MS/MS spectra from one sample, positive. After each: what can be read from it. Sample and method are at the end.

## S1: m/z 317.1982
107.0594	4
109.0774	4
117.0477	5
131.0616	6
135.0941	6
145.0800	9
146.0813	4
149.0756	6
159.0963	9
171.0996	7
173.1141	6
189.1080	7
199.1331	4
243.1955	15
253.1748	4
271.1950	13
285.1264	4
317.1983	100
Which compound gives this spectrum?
Unknown. Retention time: 5.0 min.

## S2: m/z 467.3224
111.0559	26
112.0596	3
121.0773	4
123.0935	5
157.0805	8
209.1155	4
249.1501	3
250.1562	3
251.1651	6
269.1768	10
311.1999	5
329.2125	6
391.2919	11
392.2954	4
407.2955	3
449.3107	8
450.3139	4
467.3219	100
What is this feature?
Losses from the precursor: H2O to 449.3107. Low-mass fragments fit 111.0559 C5H7N2O+. Retention time: 4.6 min.

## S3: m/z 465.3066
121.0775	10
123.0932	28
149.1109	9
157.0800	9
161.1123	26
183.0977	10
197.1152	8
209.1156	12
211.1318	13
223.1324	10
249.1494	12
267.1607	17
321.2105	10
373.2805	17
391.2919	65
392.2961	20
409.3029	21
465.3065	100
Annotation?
Not annotated. Retention time: 3.9 min.

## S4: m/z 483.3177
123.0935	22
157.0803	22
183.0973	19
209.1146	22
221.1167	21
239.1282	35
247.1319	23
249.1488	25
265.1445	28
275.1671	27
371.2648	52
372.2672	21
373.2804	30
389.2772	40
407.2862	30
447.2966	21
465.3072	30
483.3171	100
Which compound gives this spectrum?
Losses from the precursor: H2O to 465.3072, 2 H2O to 447.2966. Retention time: 4.2 min.

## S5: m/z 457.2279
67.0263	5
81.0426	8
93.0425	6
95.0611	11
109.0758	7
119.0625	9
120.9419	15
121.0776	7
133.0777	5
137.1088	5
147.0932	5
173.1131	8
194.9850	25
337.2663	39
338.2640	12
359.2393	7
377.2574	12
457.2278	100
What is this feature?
Low-mass fragments fit 109.0758 C6H9N2+, 95.0611 C5H7N2+. Retention time: 5.1 min.

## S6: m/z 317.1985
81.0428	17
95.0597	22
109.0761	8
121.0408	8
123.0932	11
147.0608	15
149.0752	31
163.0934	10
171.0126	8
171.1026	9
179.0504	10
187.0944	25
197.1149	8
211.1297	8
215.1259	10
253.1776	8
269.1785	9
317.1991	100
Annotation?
Low-mass fragments fit 109.0761 C6H9N2+, 95.0597 C5H7N2+. Retention time: 5.0 min.

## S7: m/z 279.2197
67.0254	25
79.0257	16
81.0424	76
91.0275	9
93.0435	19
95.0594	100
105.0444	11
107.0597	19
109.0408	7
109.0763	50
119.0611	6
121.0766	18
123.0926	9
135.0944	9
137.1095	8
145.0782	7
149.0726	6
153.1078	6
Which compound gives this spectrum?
Low-mass fragments fit 109.0763 C6H9N2+. Retention time: 4.9 min.

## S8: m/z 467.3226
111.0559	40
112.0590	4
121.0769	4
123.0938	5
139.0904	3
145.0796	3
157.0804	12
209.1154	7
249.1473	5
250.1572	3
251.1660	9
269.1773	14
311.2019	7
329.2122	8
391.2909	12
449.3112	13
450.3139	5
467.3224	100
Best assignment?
Losses from the precursor: H2O to 449.3112. Low-mass fragments fit 111.0559 C5H7N2O+. Retention time: 4.6 min.

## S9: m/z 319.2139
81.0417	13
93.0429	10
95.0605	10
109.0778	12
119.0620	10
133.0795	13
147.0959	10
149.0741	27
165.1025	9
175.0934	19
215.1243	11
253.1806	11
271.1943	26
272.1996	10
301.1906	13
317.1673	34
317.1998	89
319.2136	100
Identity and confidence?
Low-mass fragments fit 165.1025 C9H13N2O+, 95.0605 C5H7N2+. Retention time: 4.9 min.

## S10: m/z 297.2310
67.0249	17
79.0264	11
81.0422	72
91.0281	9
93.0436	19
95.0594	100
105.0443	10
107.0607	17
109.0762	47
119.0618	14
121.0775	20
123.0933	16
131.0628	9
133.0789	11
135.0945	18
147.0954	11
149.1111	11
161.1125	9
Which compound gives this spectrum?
Low-mass fragments fit 109.0762 C6H9N2+, 107.0607 C6H7N2+, 105.0443 C6H5N2+. Retention time: 4.8 min.

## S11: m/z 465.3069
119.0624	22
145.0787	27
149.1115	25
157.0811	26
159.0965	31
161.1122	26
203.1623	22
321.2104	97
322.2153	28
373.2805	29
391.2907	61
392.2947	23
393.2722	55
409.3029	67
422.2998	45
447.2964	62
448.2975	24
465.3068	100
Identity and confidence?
Losses from the precursor: H2O to 447.2964, HNCO to 422.2998. Retention time: 4.2 min.

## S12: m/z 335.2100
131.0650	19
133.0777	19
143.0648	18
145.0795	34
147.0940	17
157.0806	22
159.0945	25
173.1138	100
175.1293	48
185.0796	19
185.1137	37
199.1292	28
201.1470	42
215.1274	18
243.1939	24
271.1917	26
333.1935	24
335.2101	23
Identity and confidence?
No confident match or formula. Retention time: 4.4 min.

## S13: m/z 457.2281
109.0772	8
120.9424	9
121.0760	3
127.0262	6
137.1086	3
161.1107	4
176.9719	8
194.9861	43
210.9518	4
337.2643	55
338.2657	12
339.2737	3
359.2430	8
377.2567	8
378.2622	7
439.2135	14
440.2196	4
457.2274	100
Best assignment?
Low-mass fragments fit 121.0760 C7H9N2+. Retention time: 5.1 min.

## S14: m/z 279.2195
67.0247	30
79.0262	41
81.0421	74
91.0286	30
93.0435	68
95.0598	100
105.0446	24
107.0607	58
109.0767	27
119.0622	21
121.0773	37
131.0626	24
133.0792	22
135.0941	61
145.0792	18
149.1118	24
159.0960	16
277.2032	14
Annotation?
Low-mass fragments fit 109.0767 C6H9N2+, 107.0607 C6H7N2+, 105.0446 C6H5N2+. Retention time: 5.0 min.

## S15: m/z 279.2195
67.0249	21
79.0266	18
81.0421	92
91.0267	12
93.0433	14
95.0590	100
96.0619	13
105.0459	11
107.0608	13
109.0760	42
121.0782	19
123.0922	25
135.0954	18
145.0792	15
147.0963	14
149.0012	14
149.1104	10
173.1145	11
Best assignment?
Low-mass fragments fit 123.0922 C7H11N2+, 109.0760 C6H9N2+, 107.0608 C6H7N2+. Retention time: 4.9 min.

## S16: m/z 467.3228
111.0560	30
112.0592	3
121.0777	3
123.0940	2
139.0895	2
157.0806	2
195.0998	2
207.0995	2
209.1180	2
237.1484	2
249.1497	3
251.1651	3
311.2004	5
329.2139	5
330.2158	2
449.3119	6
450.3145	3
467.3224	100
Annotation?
Losses from the precursor: H2O to 449.3119. Low-mass fragments fit 111.0560 C5H7N2O+. Retention time: 4.5 min.

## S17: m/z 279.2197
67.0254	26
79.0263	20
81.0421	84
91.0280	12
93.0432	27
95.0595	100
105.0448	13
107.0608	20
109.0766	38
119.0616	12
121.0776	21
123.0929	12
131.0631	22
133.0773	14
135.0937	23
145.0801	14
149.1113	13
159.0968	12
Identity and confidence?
Low-mass fragments fit 109.0766 C6H9N2+, 107.0608 C6H7N2+, 105.0448 C6H5N2+. Retention time: 5.0 min.

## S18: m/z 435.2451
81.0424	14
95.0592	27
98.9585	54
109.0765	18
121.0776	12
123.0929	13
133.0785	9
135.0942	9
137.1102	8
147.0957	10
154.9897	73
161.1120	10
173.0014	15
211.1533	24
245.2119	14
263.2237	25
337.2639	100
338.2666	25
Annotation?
Low-mass fragments fit 109.0765 C6H9N2+. Retention time: 5.0 min.

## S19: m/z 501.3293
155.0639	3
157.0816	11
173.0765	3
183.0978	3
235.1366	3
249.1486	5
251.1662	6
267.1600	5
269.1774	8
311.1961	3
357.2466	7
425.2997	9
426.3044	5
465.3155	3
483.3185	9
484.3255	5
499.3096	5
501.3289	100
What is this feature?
Possibly a dimer of the ion at 251.1662. Losses from the precursor: H2O to 483.3185. Retention time: 4.3 min.

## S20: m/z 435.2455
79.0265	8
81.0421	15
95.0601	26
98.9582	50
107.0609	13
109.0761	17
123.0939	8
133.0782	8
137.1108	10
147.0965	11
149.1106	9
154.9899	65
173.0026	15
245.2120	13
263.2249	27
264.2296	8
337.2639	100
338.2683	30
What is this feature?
Low-mass fragments fit 109.0761 C6H9N2+, 95.0601 C5H7N2+. Retention time: 5.1 min.

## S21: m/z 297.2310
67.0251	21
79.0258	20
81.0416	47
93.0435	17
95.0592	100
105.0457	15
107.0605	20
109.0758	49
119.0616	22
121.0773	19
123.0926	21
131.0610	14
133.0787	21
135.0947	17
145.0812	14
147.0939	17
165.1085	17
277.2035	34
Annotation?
Low-mass fragments fit 123.0926 C7H11N2+, 109.0758 C6H9N2+, 107.0605 C6H7N2+. Retention time: 4.9 min.

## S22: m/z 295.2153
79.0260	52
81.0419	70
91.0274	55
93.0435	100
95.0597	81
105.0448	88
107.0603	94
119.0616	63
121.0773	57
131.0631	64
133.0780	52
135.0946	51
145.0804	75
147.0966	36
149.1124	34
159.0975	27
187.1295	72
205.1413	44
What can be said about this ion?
Low-mass fragments fit 107.0603 C6H7N2+, 105.0448 C6H5N2+, 95.0597 C5H7N2+. Retention time: 5.0 min.

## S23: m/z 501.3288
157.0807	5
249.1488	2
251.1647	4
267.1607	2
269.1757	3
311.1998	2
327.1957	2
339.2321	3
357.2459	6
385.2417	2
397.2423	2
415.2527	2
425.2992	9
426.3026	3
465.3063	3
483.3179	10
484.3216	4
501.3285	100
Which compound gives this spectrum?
Losses from the precursor: H2O to 483.3179, 2 H2O to 465.3063. Retention time: 4.3 min.

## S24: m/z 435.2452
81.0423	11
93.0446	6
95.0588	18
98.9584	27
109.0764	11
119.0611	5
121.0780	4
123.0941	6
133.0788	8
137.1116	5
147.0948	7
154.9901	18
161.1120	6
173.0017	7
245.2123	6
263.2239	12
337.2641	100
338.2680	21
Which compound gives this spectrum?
Low-mass fragments fit 109.0764 C6H9N2+, 93.0446 C5H5N2+. Retention time: 5.0 min.

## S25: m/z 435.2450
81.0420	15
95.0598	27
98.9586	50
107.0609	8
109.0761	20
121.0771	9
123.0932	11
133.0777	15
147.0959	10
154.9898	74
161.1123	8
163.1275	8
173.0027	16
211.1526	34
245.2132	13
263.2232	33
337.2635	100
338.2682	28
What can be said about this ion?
Low-mass fragments fit 109.0761 C6H9N2+, 95.0598 C5H7N2+. Retention time: 5.1 min.

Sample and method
Species: Battarrea phalloides
Acquired on: impact HD
Extract: methanol
Material: mushroom fruiting body tissue
Setting: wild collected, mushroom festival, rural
Data set: Mount Pisgah Mushrooms 2019 Samples
MassIVE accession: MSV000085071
